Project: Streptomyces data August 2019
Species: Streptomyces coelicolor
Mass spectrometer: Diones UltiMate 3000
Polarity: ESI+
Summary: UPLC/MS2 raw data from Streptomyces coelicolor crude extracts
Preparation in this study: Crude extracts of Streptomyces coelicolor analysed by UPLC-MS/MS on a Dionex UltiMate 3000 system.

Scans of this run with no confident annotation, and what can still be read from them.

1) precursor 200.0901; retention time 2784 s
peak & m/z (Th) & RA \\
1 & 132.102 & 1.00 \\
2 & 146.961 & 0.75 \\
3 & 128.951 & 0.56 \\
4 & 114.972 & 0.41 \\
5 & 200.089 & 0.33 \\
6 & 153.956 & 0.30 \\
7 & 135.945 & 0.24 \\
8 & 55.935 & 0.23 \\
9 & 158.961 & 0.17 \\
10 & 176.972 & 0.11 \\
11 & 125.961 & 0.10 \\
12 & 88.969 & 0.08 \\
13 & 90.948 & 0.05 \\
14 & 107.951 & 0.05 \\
Likely inorganic or metal-containing ion. Estimated probability 0.80.

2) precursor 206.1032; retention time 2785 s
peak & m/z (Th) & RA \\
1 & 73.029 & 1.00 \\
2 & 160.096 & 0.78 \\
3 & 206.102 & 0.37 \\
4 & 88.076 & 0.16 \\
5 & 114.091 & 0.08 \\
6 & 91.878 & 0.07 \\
Precursor loses CH2O2 to 160.096. Peaks explained: 160.096 C7H14NO3+, 114.091 C6H12NO+, 88.076 C4H10NO+, 73.029 C3H5O2+. Likely formula C8H15NO5 ([M+H]+, ion C8H16NO5+). Estimated probability 0.89.
Chance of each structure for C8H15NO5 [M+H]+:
0.12 O=COCCN(CCO)CCOC=O (in silico)
0.88 not listed

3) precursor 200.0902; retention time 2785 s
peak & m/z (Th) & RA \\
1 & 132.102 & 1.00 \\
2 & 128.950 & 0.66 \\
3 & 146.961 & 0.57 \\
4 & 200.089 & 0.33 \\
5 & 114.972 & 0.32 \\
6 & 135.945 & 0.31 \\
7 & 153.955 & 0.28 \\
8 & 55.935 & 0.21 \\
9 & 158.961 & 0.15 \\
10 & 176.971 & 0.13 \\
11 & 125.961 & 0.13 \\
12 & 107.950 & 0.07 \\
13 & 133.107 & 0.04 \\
Likely inorganic or metal-containing ion. Estimated probability 0.80.

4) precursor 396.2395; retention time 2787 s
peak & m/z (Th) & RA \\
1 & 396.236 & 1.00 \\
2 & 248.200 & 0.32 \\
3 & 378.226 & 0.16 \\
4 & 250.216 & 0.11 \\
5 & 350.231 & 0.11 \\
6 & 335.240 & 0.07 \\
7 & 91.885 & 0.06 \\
Precursor loses H2O to 378.226, CH2O2 to 350.231. Tentative composition C21H34NO6+. Estimated probability 0.68.

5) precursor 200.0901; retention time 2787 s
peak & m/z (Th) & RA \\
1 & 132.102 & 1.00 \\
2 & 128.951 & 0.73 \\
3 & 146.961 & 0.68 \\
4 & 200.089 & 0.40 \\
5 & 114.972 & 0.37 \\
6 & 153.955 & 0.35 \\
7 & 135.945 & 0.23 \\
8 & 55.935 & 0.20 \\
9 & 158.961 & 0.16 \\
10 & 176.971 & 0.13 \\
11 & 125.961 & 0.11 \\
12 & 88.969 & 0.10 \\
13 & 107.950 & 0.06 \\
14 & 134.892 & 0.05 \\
Likely inorganic or metal-containing ion. Estimated probability 0.80.

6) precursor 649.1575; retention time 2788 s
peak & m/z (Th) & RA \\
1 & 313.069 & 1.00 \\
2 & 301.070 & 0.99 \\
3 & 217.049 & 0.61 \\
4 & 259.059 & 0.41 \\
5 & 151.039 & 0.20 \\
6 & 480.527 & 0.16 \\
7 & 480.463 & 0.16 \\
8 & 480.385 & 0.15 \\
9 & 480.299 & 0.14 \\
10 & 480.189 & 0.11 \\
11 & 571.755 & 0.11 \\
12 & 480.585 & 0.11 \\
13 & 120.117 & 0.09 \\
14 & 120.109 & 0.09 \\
Formula candidates: C33H29O14+ (52% of fragment height). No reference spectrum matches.

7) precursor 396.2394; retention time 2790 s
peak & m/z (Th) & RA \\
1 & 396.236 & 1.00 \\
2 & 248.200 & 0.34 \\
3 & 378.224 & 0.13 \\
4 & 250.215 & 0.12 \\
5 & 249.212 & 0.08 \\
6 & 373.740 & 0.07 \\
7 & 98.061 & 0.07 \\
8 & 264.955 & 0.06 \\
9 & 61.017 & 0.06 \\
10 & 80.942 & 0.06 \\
Tentative composition C21H34NO6+. Estimated probability 0.68.

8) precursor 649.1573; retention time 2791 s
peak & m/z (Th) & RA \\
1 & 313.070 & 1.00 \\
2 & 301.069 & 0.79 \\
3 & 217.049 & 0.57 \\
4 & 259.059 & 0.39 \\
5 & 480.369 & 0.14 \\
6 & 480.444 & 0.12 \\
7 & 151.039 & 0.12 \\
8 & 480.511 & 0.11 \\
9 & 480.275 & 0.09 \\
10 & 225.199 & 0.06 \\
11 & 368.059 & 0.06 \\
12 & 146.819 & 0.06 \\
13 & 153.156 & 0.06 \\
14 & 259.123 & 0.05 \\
Formula candidates: C33H29O14+ (56% of fragment height). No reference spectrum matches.

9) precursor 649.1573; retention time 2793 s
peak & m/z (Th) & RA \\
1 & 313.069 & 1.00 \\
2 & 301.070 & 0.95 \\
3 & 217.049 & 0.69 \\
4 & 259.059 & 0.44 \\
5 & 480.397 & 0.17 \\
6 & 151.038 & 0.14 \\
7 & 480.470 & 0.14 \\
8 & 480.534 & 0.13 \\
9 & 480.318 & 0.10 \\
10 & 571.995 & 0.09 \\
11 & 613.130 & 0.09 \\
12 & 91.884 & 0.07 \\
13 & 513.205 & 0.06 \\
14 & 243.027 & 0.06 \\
Formula candidates: C33H29O14+ (59% of fragment height). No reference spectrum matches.

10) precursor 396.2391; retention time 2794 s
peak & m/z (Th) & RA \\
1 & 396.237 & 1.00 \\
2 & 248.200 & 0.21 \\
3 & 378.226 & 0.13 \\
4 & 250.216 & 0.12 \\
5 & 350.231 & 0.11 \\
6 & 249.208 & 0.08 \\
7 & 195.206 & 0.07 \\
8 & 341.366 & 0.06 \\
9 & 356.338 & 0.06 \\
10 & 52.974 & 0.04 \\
Precursor loses H2O to 378.226, CH2O2 to 350.231. Tentative composition C21H34NO6+. Estimated probability 0.68.

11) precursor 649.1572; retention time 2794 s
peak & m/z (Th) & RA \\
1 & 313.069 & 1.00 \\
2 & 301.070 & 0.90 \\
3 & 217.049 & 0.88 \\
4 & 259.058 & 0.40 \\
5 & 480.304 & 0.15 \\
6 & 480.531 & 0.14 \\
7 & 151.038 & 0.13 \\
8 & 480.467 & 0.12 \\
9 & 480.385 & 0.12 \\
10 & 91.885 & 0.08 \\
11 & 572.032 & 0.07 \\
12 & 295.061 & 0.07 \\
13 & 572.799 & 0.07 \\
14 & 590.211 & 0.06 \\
Formula candidates: C33H29O14+ (60% of fragment height). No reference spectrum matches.

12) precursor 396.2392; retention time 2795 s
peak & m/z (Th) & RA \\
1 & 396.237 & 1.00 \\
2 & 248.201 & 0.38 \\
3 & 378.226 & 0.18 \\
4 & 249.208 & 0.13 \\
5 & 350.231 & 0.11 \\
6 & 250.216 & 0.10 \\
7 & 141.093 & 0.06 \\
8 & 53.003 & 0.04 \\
Precursor loses H2O to 378.226, CH2O2 to 350.231. Main product ions: 378.226 C21H32NO5+, 248.201 C16H26NO+. Tentative composition C21H34NO6+. Estimated probability 0.68.

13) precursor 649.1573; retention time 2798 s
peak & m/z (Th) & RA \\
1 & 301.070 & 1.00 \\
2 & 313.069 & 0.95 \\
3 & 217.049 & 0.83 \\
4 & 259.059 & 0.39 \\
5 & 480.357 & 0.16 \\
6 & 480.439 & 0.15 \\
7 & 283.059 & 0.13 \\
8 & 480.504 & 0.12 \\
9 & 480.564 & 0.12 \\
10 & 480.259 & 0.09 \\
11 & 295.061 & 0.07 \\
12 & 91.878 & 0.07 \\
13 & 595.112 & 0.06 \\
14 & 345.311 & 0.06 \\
Formula candidates: C33H29O14+ (59% of fragment height). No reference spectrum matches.

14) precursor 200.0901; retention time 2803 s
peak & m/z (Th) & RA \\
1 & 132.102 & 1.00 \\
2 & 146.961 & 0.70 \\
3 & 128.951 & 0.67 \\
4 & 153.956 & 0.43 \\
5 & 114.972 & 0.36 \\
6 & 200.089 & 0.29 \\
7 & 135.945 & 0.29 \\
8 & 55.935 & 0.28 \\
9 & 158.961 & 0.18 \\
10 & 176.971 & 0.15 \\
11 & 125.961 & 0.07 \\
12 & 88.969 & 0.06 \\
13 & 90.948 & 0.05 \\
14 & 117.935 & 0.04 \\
Likely inorganic or metal-containing ion. Estimated probability 0.80.

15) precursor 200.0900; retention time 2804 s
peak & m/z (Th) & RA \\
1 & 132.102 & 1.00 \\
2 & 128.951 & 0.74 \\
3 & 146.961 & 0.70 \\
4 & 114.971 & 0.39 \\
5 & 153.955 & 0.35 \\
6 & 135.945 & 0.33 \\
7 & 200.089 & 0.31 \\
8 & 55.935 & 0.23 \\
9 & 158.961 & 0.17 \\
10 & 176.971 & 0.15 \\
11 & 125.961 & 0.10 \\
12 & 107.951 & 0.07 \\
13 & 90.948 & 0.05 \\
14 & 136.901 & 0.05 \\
Likely inorganic or metal-containing ion. Estimated probability 0.80.

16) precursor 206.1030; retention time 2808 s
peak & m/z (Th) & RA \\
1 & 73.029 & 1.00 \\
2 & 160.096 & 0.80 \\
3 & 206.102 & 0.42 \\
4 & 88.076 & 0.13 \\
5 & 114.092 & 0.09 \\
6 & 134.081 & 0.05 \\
Precursor loses CH2O2 to 160.096. Assigned ions: 160.096 C7H14NO3+, 88.076 C4H10NO+, 73.029 C3H5O2+. Likely formula C8H15NO5 ([M+H]+, ion C8H16NO5+). Likely class: Carboxylic acids and derivatives. Estimated probability 0.89.
Chance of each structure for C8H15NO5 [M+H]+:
0.12 O=COCCN(CCO)CCOC=O (in silico)
0.88 not listed

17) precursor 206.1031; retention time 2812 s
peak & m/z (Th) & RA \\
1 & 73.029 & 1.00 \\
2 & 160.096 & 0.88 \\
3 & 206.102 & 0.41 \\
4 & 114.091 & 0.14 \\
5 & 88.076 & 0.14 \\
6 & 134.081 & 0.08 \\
Precursor loses CH2O2 to 160.096. Main product ions: 160.096 C7H14NO3+, 114.091 C6H12NO+, 73.029 C3H5O2+. Likely formula C8H15NO5 ([M+H]+, ion C8H16NO5+). Likely class: Carboxylic acids and derivatives. Estimated probability 0.89.
Chance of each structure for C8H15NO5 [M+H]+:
0.12 O=COCCN(CCO)CCOC=O (in silico)
0.88 not listed

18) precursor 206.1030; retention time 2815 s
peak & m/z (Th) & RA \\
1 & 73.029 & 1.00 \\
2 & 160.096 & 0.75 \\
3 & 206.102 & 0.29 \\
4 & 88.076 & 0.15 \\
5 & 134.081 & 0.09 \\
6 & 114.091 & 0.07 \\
Precursor loses CH2O2 to 160.096. Likely formula C8H15NO5 ([M+H]+, ion C8H16NO5+). Likely class: Carboxylic acids and derivatives. Estimated probability 0.89.
Chance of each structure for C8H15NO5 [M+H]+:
0.12 O=COCCN(CCO)CCOC=O (in silico)
0.88 not listed

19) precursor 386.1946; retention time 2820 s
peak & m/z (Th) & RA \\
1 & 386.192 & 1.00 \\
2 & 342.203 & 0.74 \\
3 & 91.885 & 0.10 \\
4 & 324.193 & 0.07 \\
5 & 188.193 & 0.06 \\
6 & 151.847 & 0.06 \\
Precursor loses CO2 to 342.203. Tentative composition C20H29NNaO5+. Estimated probability 0.61.

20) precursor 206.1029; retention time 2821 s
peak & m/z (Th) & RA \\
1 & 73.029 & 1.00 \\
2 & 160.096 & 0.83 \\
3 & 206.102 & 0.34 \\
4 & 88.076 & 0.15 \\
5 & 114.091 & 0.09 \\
Precursor loses CH2O2 to 160.096. Likely formula C8H15NO5 ([M+H]+, ion C8H16NO5+). Likely class: Carboxylic acids and derivatives. Estimated probability 0.89.
Chance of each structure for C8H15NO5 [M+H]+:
0.12 O=COCCN(CCO)CCOC=O (in silico)
0.88 not listed

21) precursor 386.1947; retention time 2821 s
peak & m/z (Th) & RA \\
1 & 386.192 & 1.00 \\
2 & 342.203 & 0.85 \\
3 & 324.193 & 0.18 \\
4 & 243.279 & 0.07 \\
Precursor loses CO2 to 342.203. Assigned ions: 342.203 C19H29NNaO3+, 324.193 C19H27NNaO2+. Tentative composition C20H29NNaO5+. Estimated probability 0.61.

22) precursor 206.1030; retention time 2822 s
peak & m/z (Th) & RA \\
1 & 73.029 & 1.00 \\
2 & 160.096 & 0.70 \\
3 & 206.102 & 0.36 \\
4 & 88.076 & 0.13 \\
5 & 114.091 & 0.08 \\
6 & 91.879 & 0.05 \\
Precursor loses CH2O2 to 160.096. Likely formula C8H15NO5 ([M+H]+, ion C8H16NO5+). Likely class: Carboxylic acids and derivatives. Estimated probability 0.89.
Chance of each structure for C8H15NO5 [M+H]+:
0.12 O=COCCN(CCO)CCOC=O (in silico)
0.88 not listed

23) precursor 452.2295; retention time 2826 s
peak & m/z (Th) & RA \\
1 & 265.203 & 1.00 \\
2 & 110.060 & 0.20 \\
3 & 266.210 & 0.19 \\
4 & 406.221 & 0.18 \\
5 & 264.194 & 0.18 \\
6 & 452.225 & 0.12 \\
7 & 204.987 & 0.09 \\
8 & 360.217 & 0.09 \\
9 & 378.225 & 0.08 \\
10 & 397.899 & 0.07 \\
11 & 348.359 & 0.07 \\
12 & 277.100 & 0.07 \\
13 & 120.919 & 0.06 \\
Precursor loses CH2O2 to 406.221. Formula candidates: C23H34NO8+ (78% of fragment height). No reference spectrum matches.

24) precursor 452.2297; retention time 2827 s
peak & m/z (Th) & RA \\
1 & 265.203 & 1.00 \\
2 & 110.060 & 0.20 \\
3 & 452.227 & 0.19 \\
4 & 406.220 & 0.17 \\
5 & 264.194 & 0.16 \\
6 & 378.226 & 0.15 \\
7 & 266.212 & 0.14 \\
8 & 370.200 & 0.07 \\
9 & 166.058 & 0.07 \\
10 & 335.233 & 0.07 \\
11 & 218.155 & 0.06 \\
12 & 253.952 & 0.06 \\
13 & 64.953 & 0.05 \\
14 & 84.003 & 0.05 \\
Precursor loses CH2O2 to 406.220, C2H2O3 to 378.226. No formula scored well. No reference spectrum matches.

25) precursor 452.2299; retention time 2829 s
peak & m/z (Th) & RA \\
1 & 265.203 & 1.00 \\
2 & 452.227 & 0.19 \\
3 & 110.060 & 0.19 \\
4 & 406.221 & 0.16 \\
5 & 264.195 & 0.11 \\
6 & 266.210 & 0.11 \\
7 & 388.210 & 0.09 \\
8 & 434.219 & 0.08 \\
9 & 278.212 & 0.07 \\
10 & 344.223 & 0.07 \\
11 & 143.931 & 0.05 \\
Precursor loses CH2O2 to 406.221. Formula candidates: C23H34NO8+ (94% of fragment height). If right, neutral C23H33NO8, [M+H]+. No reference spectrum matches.

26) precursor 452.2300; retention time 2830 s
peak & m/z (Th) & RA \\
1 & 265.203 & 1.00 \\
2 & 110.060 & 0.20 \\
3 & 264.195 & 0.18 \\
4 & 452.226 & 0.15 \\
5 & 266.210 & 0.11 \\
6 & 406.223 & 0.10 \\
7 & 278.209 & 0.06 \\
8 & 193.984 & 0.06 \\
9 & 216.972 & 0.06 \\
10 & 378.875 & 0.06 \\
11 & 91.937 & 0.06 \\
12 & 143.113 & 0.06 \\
Formula candidates: C18H39NNaO8S+ (82% of fragment height); C23H34NO8+ (76% of fragment height). If right, neutral C18H39NO8S, [M+Na]+. If C18H39NNaO8S+: assigned ions: 406.223 C17H37NNaO6S+, 110.060 C6H8NO+. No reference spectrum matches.

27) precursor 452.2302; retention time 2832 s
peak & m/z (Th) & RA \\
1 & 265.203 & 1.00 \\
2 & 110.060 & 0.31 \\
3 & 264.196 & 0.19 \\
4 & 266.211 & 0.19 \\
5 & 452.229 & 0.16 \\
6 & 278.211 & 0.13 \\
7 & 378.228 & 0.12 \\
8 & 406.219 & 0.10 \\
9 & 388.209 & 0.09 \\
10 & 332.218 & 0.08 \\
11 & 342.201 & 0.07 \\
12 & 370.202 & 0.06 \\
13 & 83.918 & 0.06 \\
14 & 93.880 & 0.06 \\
Precursor loses C2H2O3 to 378.228. Formula candidates: C23H34NO8+ (87% of fragment height). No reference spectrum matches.

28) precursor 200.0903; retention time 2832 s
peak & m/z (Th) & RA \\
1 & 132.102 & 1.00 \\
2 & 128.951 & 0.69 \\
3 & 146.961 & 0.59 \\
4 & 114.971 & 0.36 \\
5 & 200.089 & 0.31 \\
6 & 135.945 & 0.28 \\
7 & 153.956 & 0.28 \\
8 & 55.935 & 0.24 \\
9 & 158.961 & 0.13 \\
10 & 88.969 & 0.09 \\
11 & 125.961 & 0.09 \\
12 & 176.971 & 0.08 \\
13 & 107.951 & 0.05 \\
Likely inorganic or metal-containing ion. Estimated probability 0.80.

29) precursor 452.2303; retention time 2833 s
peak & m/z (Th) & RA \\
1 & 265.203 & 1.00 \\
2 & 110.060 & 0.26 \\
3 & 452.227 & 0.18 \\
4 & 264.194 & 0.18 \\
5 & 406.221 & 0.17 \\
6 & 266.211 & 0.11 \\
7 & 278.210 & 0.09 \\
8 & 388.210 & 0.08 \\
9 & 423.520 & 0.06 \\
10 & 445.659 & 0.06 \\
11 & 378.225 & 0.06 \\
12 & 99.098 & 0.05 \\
Precursor loses CH2O2 to 406.221. Formula candidates: C23H34NO8+ (83% of fragment height). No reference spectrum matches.
